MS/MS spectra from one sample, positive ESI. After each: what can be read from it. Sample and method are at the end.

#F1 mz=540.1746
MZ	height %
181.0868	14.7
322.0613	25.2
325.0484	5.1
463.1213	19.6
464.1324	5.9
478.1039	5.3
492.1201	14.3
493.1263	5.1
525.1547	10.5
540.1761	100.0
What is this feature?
Formula candidates: C21H36NO11P2+ (score 0.48, explains 100%); C26H32NNaO8P+ (score 0.12, explains 100%). Observed at 6.1 min.

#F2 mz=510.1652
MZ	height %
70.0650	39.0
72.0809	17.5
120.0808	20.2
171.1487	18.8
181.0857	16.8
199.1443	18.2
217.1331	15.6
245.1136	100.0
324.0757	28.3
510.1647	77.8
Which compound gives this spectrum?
Small ions: 120.0808 C8H10N+, 72.0809 C4H10N+, 70.0650 C4H8N+. Formula candidates: C26H25FN3O7+ (score 0.17, explains 96%). Observed at 6.1 min.

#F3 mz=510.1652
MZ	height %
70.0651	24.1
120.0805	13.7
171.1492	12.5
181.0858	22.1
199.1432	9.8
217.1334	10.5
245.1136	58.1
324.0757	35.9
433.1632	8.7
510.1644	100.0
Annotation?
Small ions: 120.0805 C8H10N+, 70.0651 C4H8N+. Formula candidates: C29H24N3O6+ (score 0.34, explains 85%). Observed at 6.2 min.

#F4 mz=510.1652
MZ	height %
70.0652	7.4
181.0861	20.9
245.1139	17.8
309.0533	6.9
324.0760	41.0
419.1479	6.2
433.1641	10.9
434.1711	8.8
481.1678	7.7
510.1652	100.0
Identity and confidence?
Small ions: 70.0652 C4H8N+. Formula candidates: C29H24N3O6+ (score 0.33, explains 88%). Observed at 6.2 min.

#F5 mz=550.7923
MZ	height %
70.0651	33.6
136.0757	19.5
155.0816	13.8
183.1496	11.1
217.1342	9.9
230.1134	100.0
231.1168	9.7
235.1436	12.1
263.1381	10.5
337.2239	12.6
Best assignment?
Small ions: 70.0651 C4H8N+. Observed at 6.2 min.

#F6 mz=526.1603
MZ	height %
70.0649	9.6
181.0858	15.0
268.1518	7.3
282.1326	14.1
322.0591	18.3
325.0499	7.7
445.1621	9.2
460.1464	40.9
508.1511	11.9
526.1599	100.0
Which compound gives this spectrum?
Mass differences fit H2O to 508.1511. Small ions: 70.0649 C4H8N+. Formula candidates: C25H30NNaO8P+ (score 0.46, explains 100%); C26H30ClNNaO7+ (score 0.09, explains 100%). Observed at 6.2 min.

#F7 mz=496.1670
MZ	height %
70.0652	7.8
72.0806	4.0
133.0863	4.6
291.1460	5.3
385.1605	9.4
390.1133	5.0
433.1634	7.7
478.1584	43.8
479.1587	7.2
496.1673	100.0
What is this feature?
Mass differences fit H2O to 478.1584. Small ions: 133.0863 C6H13O3+, 72.0806 C4H10N+, 70.0652 C4H8N+. Formula candidates: C26H24F2N3O5+ (score 0.09, explains 91%). Observed at 6.2 min.

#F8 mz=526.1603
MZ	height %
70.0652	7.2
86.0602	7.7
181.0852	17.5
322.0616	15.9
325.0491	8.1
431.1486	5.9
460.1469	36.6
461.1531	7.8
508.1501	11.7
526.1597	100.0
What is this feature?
Mass differences fit H2O to 508.1501. Small ions: 86.0602 C4H8NO+, 70.0652 C4H8N+. Formula candidates: C24H29N3NaO7S+ (score 0.29, explains 100%). Observed at 6.2 min.

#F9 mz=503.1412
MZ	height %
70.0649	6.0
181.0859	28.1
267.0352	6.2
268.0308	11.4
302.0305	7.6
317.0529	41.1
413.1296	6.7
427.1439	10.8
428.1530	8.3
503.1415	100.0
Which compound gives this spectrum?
Best ion formula, uncertain: C23H27N4O5S2+. This scan alone may not settle the call. Estimated probability 0.69. Observed at 6.2 min.
Fragment ions: 70.0649 C4H8N+; 181.0859 C10H13O3+; 268.0308 C8H14NO5S2+; 302.0305 C15H12NO2S2+; 317.0529 C14H13N4OS2+ (C9H14O4 lost); 503.1415 C23H27N4O5S2+ (precursor)

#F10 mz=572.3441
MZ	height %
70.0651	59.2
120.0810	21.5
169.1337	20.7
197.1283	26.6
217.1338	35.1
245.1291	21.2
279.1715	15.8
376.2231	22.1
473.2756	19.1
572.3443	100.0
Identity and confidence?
Tentatively CC(C)CC(NC(=O)C(Cc1ccccc1)NC(=O)C1CCCN1C(=O)C1CCCN1C(=O)C(N)C(C)C)C(=O)O or a related isomer (C30H45N5O6, [M+H]+). Class: Polypeptides. Estimated probability 0.62. Observed at 6.3 min.
Possible structures for C30H45N5O6 [M+H]+ (probability): CC(C)CC(NC(=O)C(Cc1ccccc1)NC(=O)C1CCCN1C(=O)C1CCCN1C(=O)C(N)C(C)C)C(=O)O 62%; none of these 38%
Fragment ions: 70.0651 C4H8N+; 120.0810 C8H10N+; 169.1337 C9H17N2O+; 197.1283 C10H17N2O2+; 217.1338 C13H17N2O+; 245.1291 C14H17N2O2+; 279.1715 C15H23N2O3+; 376.2231 C20H30N3O4+ (C10H16N2O2 lost); 473.2756 C25H37N4O5+ (C5H9NO lost); 572.3443 C30H46N5O6+ (precursor)

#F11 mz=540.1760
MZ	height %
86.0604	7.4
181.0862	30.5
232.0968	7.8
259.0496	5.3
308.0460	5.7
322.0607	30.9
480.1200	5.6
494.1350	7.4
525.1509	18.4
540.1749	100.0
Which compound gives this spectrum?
Mass differences fit C2H6O to 494.1350. Small ions: 86.0604 C4H8NO+. Observed at 6.3 min.

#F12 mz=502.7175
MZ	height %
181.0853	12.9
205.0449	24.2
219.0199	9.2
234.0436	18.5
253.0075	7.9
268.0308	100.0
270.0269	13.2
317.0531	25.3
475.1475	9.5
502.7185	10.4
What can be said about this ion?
No annotation. Observed at 6.3 min.

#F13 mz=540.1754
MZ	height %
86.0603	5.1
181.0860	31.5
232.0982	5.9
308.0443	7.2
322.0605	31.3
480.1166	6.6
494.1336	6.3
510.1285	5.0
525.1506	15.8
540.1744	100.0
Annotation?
Mass differences fit C2H6O to 494.1336. Small ions: 86.0603 C4H8NO+. Formula candidates: C30H26N3O7+ (score 0.35, explains 93%). Observed at 6.3 min.

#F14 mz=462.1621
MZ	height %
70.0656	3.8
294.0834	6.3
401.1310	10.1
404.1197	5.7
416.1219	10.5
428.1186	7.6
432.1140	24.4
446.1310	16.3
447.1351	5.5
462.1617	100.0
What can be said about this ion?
Mass differences fit C2H6O to 416.1219. Small ions: 70.0656 C4H8N+. Observed at 6.3 min.

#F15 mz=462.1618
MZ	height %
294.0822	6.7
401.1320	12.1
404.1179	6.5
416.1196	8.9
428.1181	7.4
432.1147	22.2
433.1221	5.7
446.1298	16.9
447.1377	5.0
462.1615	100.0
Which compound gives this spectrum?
Mass differences fit C2H6O to 416.1196. Formula candidates: C19H28NO12+ (score 0.42, explains 100%). Observed at 6.3 min.

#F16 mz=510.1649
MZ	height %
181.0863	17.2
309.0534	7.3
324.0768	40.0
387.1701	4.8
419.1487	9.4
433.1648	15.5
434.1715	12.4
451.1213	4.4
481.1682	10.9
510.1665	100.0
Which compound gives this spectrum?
Probably not a sample metabolite as such: calcium adduct ion, CaC17H34N4O9S+. Estimated probability 0.57. Observed at 6.4 min.

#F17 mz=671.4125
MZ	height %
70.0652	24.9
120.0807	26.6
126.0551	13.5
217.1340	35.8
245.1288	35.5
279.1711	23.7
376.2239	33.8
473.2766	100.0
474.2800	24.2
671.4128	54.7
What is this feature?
Tentatively CC(C)CC(NC(=O)C(Cc1ccccc1)NC(=O)C1CCCN1C(=O)C1CCCN1C(=O)C(NC(=O)C(N)C(C)C)C(C)C)C(=O)O or a related isomer (C35H54N6O7, [M+H]+). Class: Polypeptides. Estimated probability 0.57. Observed at 6.4 min.
Possible structures for C35H54N6O7 [M+H]+ (probability): CC(C)CC(NC(=O)C(Cc1ccccc1)NC(=O)C1CCCN1C(=O)C1CCCN1C(=O)C(NC(=O)C(N)C(C)C)C(C)C)C(=O)O 57%; CCC(C)C(NC(=O)C(Cc1ccccc1)NC(=O)C1CCCN1C(=O)C1CCCN1C(=O)C(NC(=O)C(N)C(C)C)C(C)C)C(=O)O (in silico) 5%; none of these 38%
Fragment ions: 70.0652 C4H8N+; 120.0807 C8H10N+; 126.0551 C6H8NO2+; 217.1340 C13H17N2O+; 245.1288 C14H17N2O2+; 279.1711 C15H23N2O3+; 376.2239 C20H30N3O4+; 473.2766 C25H37N4O5+ (C10H18N2O2 lost); 671.4128 C35H55N6O7+ (precursor)

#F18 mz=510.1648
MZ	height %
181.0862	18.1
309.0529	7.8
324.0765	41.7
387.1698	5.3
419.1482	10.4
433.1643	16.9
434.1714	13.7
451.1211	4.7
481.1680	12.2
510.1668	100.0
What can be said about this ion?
Probably not a sample metabolite as such: calcium adduct ion, CaC17H34N4O9S+. Estimated probability 0.57. Observed at 6.4 min.

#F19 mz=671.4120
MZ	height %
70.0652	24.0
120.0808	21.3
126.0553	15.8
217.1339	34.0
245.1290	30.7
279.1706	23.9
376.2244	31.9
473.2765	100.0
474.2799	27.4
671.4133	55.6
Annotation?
Tentatively CC(C)CC(NC(=O)C(Cc1ccccc1)NC(=O)C1CCCN1C(=O)C1CCCN1C(=O)C(NC(=O)C(N)C(C)C)C(C)C)C(=O)O or a related isomer (C35H54N6O7, [M+H]+). Class: Polypeptides. Estimated probability 0.58. Observed at 6.4 min.
Possible structures for C35H54N6O7 [M+H]+ (probability): CC(C)CC(NC(=O)C(Cc1ccccc1)NC(=O)C1CCCN1C(=O)C1CCCN1C(=O)C(NC(=O)C(N)C(C)C)C(C)C)C(=O)O 58%; CCC(C)C(NC(=O)C(Cc1ccccc1)NC(=O)C1CCCN1C(=O)C1CCCN1C(=O)C(NC(=O)C(N)C(C)C)C(C)C)C(=O)O (in silico) 5%; none of these 37%
Fragment ions: 70.0652 C4H8N+; 120.0808 C8H10N+; 126.0553 C6H8NO2+; 217.1339 C13H17N2O+; 245.1290 C14H17N2O2+; 279.1706 C15H23N2O3+; 473.2765 C25H37N4O5+ (C10H18N2O2 lost); 671.4133 C35H55N6O7+ (precursor)

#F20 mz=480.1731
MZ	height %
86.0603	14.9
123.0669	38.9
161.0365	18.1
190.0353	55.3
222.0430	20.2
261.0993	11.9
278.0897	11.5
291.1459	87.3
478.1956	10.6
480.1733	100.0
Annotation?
Small ions: 86.0603 C4H8NO+. Observed at 6.5 min.

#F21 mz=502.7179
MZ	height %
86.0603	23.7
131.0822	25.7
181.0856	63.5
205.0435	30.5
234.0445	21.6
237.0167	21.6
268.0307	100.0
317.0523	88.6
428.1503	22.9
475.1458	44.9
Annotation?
Small ions: 86.0603 C4H8NO+. Observed at 6.6 min.

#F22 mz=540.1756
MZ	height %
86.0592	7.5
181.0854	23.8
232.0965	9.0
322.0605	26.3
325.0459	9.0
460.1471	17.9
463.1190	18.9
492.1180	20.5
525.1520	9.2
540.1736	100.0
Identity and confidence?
Small ions: 86.0592 C4H8NO+. Observed at 6.6 min.

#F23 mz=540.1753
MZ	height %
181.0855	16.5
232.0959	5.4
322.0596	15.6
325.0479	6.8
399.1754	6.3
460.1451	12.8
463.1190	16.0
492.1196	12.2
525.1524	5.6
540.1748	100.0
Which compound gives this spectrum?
No annotation. Observed at 6.6 min.

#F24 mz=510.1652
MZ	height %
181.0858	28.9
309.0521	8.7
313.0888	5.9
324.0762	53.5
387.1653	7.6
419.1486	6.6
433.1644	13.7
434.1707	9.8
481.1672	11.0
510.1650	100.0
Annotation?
Probably not a sample metabolite as such: calcium adduct ion, CaC17H34N4O9S+. Estimated probability 0.57. Observed at 6.6 min.

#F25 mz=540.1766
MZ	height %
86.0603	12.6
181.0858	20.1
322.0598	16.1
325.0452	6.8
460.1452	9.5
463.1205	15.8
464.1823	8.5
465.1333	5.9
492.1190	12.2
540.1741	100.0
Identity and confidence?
Small ions: 86.0603 C4H8NO+. Observed at 6.6 min.

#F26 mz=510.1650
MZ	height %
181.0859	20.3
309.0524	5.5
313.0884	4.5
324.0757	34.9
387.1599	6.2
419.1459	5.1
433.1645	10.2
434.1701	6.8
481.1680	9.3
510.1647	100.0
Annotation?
Probably not a sample metabolite as such: calcium adduct ion, CaC17H34N4O9S+. Estimated probability 0.57. Observed at 6.6 min.

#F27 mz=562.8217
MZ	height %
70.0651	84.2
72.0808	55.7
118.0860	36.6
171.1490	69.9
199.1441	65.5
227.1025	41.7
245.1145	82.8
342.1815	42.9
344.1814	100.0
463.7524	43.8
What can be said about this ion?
Small ions: 118.0860 C5H12NO2+, 72.0808 C4H10N+, 70.0651 C4H8N+. Observed at 6.7 min.

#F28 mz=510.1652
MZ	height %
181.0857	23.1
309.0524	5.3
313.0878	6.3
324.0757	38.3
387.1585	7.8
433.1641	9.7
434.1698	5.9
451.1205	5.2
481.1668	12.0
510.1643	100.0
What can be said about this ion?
Probably not a sample metabolite as such: calcium adduct ion, CaC17H34N4O9S+. Estimated probability 0.57. Observed at 6.7 min.

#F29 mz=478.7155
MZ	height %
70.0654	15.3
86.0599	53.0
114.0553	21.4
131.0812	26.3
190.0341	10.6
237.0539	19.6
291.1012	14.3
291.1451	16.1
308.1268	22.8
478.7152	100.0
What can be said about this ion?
Small ions: 131.0812 C5H11N2O2+, 114.0553 C5H8NO2+, 86.0599 C4H8NO+, 70.0654 C4H8N+. Observed at 6.7 min.

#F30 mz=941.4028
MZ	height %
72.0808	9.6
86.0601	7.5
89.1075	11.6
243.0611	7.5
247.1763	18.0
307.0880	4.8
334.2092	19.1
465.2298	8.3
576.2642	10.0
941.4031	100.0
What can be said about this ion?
Small ions: 89.1075 C4H13N2+, 86.0601 C4H8NO+, 72.0808 C4H10N+. Observed at 6.7 min.

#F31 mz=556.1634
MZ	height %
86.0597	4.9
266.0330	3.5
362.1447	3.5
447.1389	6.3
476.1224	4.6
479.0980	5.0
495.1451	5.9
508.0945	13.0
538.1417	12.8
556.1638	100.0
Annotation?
Small ions: 86.0597 C4H8NO+. Observed at 6.7 min.

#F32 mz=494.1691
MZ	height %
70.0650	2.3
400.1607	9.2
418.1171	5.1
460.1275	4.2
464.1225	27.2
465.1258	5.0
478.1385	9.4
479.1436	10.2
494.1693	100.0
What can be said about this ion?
Small ions: 70.0650 C4H8N+. Formula candidates: C20H32NO11S+ (score 0.47, explains 90%). Observed at 6.9 min.

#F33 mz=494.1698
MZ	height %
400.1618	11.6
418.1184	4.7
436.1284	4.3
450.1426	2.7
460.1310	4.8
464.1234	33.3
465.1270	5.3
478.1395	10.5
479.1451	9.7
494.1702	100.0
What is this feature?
Formula candidates: C20H32NO11S+ (score 0.08, explains 72%). Observed at 6.9 min.

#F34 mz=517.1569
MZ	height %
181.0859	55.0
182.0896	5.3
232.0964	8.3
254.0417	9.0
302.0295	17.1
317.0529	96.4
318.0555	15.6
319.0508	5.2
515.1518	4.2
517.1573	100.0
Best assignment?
C24H29N4O5S2+; most likely C24H28N4O5S2 as [M+H]+. No structure assigned. Estimated probability 0.70. Observed at 6.9 min.
Fragment ions: 181.0859 C10H13O3+; 232.0964 C13H14NO3+; 254.0417 C10H12N3OS2+; 302.0295 C15H12NO2S2+; 317.0529 C14H13N4OS2+

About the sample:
Organism: Burkholderia cenocepacia
Mass spectrometer: impact II
Preparation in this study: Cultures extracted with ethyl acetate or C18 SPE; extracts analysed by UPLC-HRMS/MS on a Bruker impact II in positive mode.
Extract: C18 SPE
Genotype: hmgA mutant (pyomelanin-producing)
Medium: M9 minimal medium
Strain: K56-2
Method: positive mode, impact II
Dataset: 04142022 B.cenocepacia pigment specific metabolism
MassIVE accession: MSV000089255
